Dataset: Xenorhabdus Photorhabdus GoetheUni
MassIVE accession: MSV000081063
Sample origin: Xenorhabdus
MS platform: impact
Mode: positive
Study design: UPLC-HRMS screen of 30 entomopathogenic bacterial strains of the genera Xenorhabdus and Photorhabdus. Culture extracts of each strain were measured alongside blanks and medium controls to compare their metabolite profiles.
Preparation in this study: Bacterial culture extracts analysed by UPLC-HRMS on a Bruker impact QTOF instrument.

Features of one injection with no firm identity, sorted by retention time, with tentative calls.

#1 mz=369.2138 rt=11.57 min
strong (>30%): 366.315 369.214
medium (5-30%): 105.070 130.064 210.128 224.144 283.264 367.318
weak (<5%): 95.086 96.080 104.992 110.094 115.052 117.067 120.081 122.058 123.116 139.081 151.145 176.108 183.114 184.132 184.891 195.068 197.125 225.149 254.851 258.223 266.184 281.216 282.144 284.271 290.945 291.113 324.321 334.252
Low-mass fragments fit 123.116 C9H15+, 95.086 C7H11+. Formula: undetermined. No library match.

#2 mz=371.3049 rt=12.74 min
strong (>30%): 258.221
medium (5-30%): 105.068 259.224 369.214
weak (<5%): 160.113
Best ion formula, uncertain: C24H39N2O+. This ion alone may not settle the call.
Peaks: 105.068 C8H9+; 258.221 C18H28N+

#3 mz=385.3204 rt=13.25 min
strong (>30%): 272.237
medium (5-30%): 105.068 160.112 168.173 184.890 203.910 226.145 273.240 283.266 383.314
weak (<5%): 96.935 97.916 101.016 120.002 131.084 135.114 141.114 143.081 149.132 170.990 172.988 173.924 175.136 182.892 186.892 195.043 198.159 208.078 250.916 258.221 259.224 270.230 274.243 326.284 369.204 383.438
Low-mass fragments fit 168.173 C11H22N+. Formula candidates: C25H41N2O+, score 0.46. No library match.
